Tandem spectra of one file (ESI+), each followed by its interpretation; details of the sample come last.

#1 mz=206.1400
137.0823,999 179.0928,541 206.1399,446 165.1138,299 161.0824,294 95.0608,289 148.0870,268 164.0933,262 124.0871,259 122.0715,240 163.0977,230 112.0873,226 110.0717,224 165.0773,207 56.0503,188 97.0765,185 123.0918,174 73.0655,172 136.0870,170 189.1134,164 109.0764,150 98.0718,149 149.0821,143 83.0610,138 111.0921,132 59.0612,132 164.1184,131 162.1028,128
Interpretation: Best ion formula, uncertain: C10H16N5+. RT 8.1 min.
Peak assignments: 56.0503 C3H6N+ | 59.0612 C2H7N2+ | 83.0610 C4H7N2+ | 95.0608 C5H7N2+ | 97.0765 C5H9N2+ | 98.0718 C4H8N3+ | 109.0764 C6H9N2+ loss of C4H7N3 | 110.0717 C5H8N3+ loss of C5H8N2 | 111.0921 C6H11N2+ loss of C4H5N3 | 112.0873 C5H10N3+ loss of C5H6N2 | 122.0715 C6H8N3+ loss of C4H8N2 | 123.0918 C7H11N2+ loss of C3H5N3 | 124.0871 C6H10N3+ loss of C4H6N2 | 136.0870 C7H10N3+ loss of C3H6N2 | 137.0823 C6H9N4+ loss of C4H7N | 148.0870 C8H10N3+ loss of C2H6N2 | 149.0821 C7H9N4+ loss of C3H7N | 161.0824 C8H9N4+ loss of C2H7N | 162.1028 C9H12N3+ loss of CH4N2 | 163.0977 C8H11N4+ loss of C2H5N | 164.0933 C7H10N5+ loss of C3H6 | 164.1184 C9H14N3+ loss of CH2N2 | 165.1138 C8H13N4+ loss of C2H3N | 189.1134 C10H13N4+ loss of NH3 | 206.1399 C10H16N5+ (precursor)

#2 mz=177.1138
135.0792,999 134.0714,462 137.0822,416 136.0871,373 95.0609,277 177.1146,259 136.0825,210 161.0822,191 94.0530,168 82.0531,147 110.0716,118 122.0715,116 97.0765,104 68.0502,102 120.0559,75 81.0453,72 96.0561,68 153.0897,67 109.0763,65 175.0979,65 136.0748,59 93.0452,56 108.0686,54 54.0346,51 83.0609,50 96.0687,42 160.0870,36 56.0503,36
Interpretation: Best ion formula, uncertain: C9H13N4+. A better scan would help confirm this. RT 8.1 min.
Peak assignments: 54.0346 C3H4N+ | 68.0502 C4H6N+ | 81.0453 C4H5N2+ loss of C5H8N2 | 83.0609 C4H7N2+ loss of C5H6N2 | 93.0452 C5H5N2+ loss of C4H8N2 | 94.0530 C5H6N2+• | 95.0609 C5H7N2+ loss of C4H6N2 | 96.0561 C4H6N3+ loss of C5H7N | 97.0765 C5H9N2+ loss of C4H4N2 | 109.0763 C6H9N2+ loss of C3H4N2 | 110.0716 C5H8N3+ loss of C4H5N | 120.0559 C6H6N3+ loss of C3H7N | 122.0715 C6H8N3+ loss of C3H5N | 134.0714 C7H8N3+ loss of C2H5N | 135.0792 C7H9N3+• | 136.0871 C7H10N3+ loss of C2H3N | 137.0822 C6H9N4+ loss of C3H4 | 161.0822 C8H9N4+ loss of CH4 | 177.1146 C9H13N4+ (precursor)

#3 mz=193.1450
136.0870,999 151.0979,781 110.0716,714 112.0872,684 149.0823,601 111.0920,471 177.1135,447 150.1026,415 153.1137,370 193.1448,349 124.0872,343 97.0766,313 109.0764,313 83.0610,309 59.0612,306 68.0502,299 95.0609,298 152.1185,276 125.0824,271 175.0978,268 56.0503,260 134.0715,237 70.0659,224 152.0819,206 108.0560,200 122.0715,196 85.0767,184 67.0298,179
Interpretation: Best ion formula, uncertain: C10H17N4+. This spectrum alone may not be enough to confirm it. RT 8.1 min.
Peak assignments: 56.0503 C3H6N+ | 59.0612 C2H7N2+ | 67.0298 C3H3N2+ | 68.0502 C4H6N+ | 70.0659 C4H8N+ | 83.0610 C4H7N2+ | 85.0767 C4H9N2+ | 95.0609 C5H7N2+ loss of C5H10N2 | 97.0766 C5H9N2+ loss of C5H8N2 | 108.0560 C5H6N3+ loss of C5H11N | 109.0764 C6H9N2+ loss of C4H8N2 | 110.0716 C5H8N3+ loss of C5H9N | 111.0920 C6H11N2+ loss of C4H6N2 | 112.0872 C5H10N3+ loss of C5H7N | 122.0715 C6H8N3+ loss of C4H9N | 124.0872 C6H10N3+ loss of C4H7N | 125.0824 C5H9N4+ loss of C5H8 | 134.0715 C7H8N3+ loss of C3H9N | 136.0870 C7H10N3+ loss of C3H7N | 149.0823 C7H9N4+ loss of C3H8 | 150.1026 C8H12N3+ loss of C2H5N | 151.0979 C7H11N4+ loss of C3H6 | 152.1185 C8H14N3+ loss of C2H3N | 153.1137 C7H13N4+ loss of C3H4 | 193.1448 C10H17N4+ (precursor)

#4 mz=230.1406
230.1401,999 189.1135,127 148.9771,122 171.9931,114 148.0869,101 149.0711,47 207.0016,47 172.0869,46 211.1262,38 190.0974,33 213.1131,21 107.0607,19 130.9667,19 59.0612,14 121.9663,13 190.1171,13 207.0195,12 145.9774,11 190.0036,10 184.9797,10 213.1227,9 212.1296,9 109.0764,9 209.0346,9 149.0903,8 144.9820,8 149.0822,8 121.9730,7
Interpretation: Composition C12H16N5+; not identified further. A better scan would help confirm this. RT 8.2 min.

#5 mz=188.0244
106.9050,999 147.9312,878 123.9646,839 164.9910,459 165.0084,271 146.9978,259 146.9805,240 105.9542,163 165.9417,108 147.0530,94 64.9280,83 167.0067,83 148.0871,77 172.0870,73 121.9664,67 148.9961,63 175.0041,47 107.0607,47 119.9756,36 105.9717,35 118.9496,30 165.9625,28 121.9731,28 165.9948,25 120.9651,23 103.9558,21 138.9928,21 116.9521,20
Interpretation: Unassigned. RT 8.2 min.

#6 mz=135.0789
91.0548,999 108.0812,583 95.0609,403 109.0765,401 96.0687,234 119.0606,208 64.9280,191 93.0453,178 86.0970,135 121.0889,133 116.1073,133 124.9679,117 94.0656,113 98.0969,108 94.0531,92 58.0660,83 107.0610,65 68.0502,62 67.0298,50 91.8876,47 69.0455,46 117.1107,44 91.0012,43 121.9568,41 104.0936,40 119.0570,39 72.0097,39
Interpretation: By mass alone: 119.0606 C7H7N2+, 107.0610 C6H7N2+, 95.0609 C5H7N2+, 94.0656 C6H8N+, 93.0453 C5H5N2+, 91.0548 C7H7+. Often a marker: 91.0548 (benzyl or tropylium); isomers are possible. RT 8.2 min.

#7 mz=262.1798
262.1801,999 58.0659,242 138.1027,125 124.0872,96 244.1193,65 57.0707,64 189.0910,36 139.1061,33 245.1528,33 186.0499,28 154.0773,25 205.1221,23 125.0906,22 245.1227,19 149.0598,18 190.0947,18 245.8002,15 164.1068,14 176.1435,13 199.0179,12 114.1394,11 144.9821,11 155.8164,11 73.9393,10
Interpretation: Composition C16H24NO2+; not identified further. A better scan would help confirm this. RT 8.2 min.

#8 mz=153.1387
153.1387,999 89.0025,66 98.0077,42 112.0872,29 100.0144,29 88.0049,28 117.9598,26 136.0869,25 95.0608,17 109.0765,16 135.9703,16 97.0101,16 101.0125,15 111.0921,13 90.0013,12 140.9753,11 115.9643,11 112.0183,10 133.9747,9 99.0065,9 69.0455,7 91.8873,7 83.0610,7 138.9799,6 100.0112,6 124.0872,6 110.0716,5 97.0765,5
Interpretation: Composition C9H17N2+; not identified further. A better scan would help confirm this. RT 8.2 min.

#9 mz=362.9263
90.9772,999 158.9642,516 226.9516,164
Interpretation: Probably not a sample metabolite as such: salt cluster ion, C5H5O10Na6+. RT 8.3 min.

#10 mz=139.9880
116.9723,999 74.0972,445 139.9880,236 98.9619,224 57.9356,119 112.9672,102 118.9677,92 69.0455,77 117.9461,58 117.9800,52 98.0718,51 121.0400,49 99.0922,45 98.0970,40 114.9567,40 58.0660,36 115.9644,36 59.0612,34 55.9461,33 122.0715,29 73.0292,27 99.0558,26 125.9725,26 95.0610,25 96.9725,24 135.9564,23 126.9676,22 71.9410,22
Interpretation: Likely inorganic or metal-containing ion. RT 8.3 min.

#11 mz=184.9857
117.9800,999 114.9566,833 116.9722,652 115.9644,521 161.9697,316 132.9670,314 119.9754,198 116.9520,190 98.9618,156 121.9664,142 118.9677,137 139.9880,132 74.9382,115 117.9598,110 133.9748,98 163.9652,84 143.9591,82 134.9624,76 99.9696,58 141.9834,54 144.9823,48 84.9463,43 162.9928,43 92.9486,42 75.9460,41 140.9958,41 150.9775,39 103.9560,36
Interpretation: Likely inorganic or metal-containing ion. RT 8.3 min.

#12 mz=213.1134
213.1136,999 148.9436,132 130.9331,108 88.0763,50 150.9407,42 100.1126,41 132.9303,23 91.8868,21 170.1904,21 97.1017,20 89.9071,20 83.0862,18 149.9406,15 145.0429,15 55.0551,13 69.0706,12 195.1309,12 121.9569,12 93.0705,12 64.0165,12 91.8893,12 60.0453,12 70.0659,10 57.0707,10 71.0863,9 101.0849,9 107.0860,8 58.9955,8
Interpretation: Best ion formula, uncertain: C12H13N4+. Another ion of the same compound would help confirm this. RT 8.3 min.

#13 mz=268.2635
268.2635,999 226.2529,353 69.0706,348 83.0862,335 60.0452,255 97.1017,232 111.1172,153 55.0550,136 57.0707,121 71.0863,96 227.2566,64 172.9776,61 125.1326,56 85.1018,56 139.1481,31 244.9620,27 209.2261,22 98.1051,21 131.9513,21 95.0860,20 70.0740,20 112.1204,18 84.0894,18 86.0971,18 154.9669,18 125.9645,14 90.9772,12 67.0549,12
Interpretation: Best ion formula, uncertain: C17H34NO+. RT 8.3 min.
Peak assignments: 55.0550 C4H7+ | 57.0707 C4H9+ | 60.0452 C2H6NO+ | 69.0706 C5H9+ | 71.0863 C5H11+ | 83.0862 C6H11+ | 85.1018 C6H13+ | 86.0971 C5H12N+ | 95.0860 C7H11+ | 97.1017 C7H13+ | 111.1172 C8H15+ | 125.1326 C9H17+ | 139.1481 C10H19+ | 209.2261 C15H29+ loss of C2H5NO | 226.2529 C15H32N+ loss of C2H2O | 268.2635 C17H34NO+ (precursor)

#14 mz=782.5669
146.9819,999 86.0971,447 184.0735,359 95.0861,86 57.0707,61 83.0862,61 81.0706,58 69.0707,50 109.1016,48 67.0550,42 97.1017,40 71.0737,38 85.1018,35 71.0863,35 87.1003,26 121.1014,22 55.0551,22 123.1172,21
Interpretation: C42H82NNaO8P+; most likely C42H82NO8P as [M+Na]+. No structure assigned. Class: Glycerophospholipids. RT 8.3 min.
Peak assignments: 57.0707 C4H9+ | 67.0550 C5H7+ | 69.0707 C5H9+ | 81.0706 C6H9+ | 83.0862 C6H11+ | 86.0971 C5H12N+ | 95.0861 C7H11+ | 97.1017 C7H13+ | 109.1016 C8H13+ | 146.9819 C2H5NaO4P+

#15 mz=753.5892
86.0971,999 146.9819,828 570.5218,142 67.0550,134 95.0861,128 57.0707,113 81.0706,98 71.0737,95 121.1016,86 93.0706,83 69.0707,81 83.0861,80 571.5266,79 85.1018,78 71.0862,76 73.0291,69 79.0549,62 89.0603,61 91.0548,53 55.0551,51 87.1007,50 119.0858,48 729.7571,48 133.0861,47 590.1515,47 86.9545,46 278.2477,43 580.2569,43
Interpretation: A weak lead: SM 36:1;O2, C41H83N2O6P, [M+Na]+. RT 8.3 min.
Peak assignments: 55.0551 C4H7+ | 57.0707 C4H9+ | 67.0550 C5H7+ | 69.0707 C5H9+ | 71.0862 C5H11+ | 73.0291 C3H5O2+ | 79.0549 C6H7+ | 81.0706 C6H9+ | 83.0861 C6H11+ | 85.1018 C6H13+ | 86.0971 C5H12N+ | 91.0548 C7H7+ | 93.0706 C7H9+ | 95.0861 C7H11+ | 119.0858 C9H11+ | 121.1016 C9H13+ | 146.9819 C2H5NaO4P+ | 278.2477 C18H32NO+

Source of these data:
Organism or sample type: Homo sapiens
Instrument: Q Exactive
Study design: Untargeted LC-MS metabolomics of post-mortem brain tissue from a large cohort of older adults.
Material: brain tissue
Dataset: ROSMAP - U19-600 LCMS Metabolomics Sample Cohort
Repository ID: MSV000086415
